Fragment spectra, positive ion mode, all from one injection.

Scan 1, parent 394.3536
+++ (50-100%): 371.1890 89.0600 71.0860 [C5H11+] 57.0705 [C4H9+]
++ (10-50%): 394.3544 [precursor] 377.3282 [C21H45O5+] 372.1925 353.1780 351.1630 195.1232 [C8H19O5+] 159.1172 [C12H15+] 157.1017 145.1016 [C11H13+] 133.0862 109.1015 [C8H13+] 95.0858 [C7H11+] 85.1015 [C6H13+] 83.0859 [C6H11+] 81.0702 [C6H9+] 69.0703 [C5H9+]
+ (0-10%): 369.1732 177.1129
-> Best ion formula, uncertain: C21H48NO5+. Another ion of the same compound would help confirm this. Eluted at 7.2 min.

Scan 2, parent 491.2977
+++ (50-100%): 491.2981 [precursor]
++ (10-50%): 211.0946 [C9H16NaO4+] 209.1171 [C12H17O3+] 149.0957 [C10H13O+] 149.0605 [C9H9O2+] 121.1012 [C9H13+] 109.1012 [C8H13+] 107.0856 [C8H11+] 95.0858 [C7H11+] 89.0597 83.0858 [C6H11+] 81.0701 [C6H9+] 71.0858 [C5H11+] 69.0703 [C5H9+] 67.0546 [C5H7+] 57.0704 [C4H9+]
+ (0-10%): 291.1972 127.1118 [C8H15O+] 125.0966 [C8H13O+] 105.0701 [C8H9+] 99.0804 [C6H11O+] 97.0649 [C6H9O+]
-> Best ion formula, uncertain: C26H44NaO7+. Eluted at 7.6 min.

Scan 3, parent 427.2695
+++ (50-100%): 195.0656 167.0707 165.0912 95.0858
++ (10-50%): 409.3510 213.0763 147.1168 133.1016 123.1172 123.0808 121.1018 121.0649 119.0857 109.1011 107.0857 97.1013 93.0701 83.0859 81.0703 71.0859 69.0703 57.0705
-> Formula candidates: C23H39O7+ 0.82. If C23H39O7+: fragments: 213.0763 C10H13O5+, 195.0656 C10H11O4+, 167.0707 C9H11O3+, 165.0912 C10H13O2+, 147.1168 C11H15+, 133.1016 C10H13+, 123.1172 C9H15+, 123.0808 C8H11O+, 121.1018 C9H13+, 121.0649 C8H9O+, 119.0857 C9H11+, 109.1011 C8H13+, 107.0857 C8H11+, 97.1013 C7H13+, 95.0858 C7H11+, 93.0701 C7H9+, 83.0859 C6H11+, 81.0703 C6H9+, 71.0859 C5H11+, 69.0703 C5H9+, 57.0705 C4H9+. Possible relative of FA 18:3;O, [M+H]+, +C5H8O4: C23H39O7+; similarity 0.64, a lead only. Eluted at 7.6 min.

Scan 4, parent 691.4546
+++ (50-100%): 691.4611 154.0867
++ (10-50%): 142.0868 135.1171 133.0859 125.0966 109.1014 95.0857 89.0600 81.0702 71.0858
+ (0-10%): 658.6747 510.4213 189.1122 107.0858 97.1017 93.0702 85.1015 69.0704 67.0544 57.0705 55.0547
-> Small ions: 154.0867 C8H12NO2+, 142.0868 C7H12NO2+, 135.1171 C10H15+, 133.0859 C6H13O3+, 125.0966 C8H13O+, 109.1014 C8H13+, 107.0858 C8H11+, 97.1017 C7H13+, 95.0857 C7H11+, 93.0702 C7H9+, 89.0600 C4H9O2+, 85.1015 C6H13+, 81.0702 C6H9+, 71.0858 C5H11+, 69.0704 C5H9+, 67.0544 C5H7+, 57.0705 C4H9+, 55.0547 C4H7+. Formula candidates: C38H63N2O9+ 0.09. Eluted at 7.7 min.

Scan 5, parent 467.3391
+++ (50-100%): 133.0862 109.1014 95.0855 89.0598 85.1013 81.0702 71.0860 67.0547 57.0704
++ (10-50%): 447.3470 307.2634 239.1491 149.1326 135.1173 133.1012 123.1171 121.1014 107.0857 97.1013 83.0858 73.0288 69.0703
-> Small ions: 149.1326 C11H17+, 135.1173 C10H15+, 133.1012 C10H13+, 133.0862 C6H13O3+, 123.1171 C9H15+, 121.1014 C9H13+, 109.1014 C8H13+, 107.0857 C8H11+, 97.1013 C7H13+, 95.0855 C7H11+, 89.0598 C4H9O2+, 85.1013 C6H13+, 83.0858 C6H11+, 81.0702 C6H9+, 73.0288 C3H5O2+, 71.0860 C5H11+, 69.0703 C5H9+, 67.0547 C5H7+, 57.0704 C4H9+. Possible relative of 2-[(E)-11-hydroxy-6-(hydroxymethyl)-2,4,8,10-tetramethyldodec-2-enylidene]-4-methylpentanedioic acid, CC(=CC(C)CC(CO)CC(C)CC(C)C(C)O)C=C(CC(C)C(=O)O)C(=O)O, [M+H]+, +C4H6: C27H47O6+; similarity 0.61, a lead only. Eluted at 7.7 min.

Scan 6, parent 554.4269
+++ (50-100%): 133.0861 [C6H13O3+] 89.0599 [C4H9O2+] 73.0288 [C3H5O2+] 71.0859 [C5H11+] 57.0704 [C4H9+]
++ (10-50%): 327.2021 [C14H31O8+] 177.1126 [C8H17O4+] 85.1014 [C6H13+]
+ (0-10%): 447.3469 227.2012 117.0908 109.1011 [C8H13+] 97.1014 95.0857 93.0701 90.0633 87.0441 [C4H7O2+] 83.0858 [C6H11+] 81.0702 [C6H9+] 73.0652 69.0702 [C5H9+] 55.0548
-> Ion C28H60NO9+, likely [M+NH4]+ of C28H56O9; structure open. A better scan would help confirm this. Eluted at 7.8 min.
Candidates for C28H56O9 [M+NH4]+, with the chance of each: 0.21 CCCCCCCCCCCCCC(=O)OCCOCCOCCOCCOCCOCCOCCO; 0.79 none of these

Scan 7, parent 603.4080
+++ (50-100%): 603.4091 [precursor]
++ (10-50%): 89.0602 [C4H9O2+]
+ (0-10%): 342.9819 307.1894 202.1709 121.1020 [C9H13+] 119.0759 109.1016 [C8H13+] 104.9711 97.1010 [C7H13+] 95.0858 [C7H11+] 87.0446 [C4H7O2+] 85.1018 [C6H13+] 83.0859 [C6H11+] 81.0706 [C6H9+] 76.0055 71.0860 [C5H11+] 69.0704 [C5H9+] 57.0704 [C4H9+] 55.0548 [C4H7+]
-> Ion C30H60NaO10+, likely [M+Na]+ of C30H60O10; structure open. Another ion of the same compound would help confirm this. Eluted at 7.8 min.

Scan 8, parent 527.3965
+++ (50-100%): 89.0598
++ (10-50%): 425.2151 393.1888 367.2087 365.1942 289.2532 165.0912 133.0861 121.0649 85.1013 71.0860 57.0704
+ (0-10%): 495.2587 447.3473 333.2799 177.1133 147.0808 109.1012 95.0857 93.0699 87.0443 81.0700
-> Small ions: 133.0861 C6H13O3+, 121.0649 C8H9O+, 95.0857 C7H11+, 93.0699 C7H9+, 89.0598 C4H9O2+, 87.0443 C4H7O2+, 85.1013 C6H13+, 81.0700 C6H9+, 71.0860 C5H11+, 57.0704 C4H9+. Formula candidates: C30H55O7+ 0.12. Eluted at 7.8 min.

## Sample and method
Species: Homo sapiens
Instrument: Q Exactive
Sample: swab type: S2; method: C18 RP-UHPLC Q Exactive positive; material: feces; extract: 90% methanol
Dataset: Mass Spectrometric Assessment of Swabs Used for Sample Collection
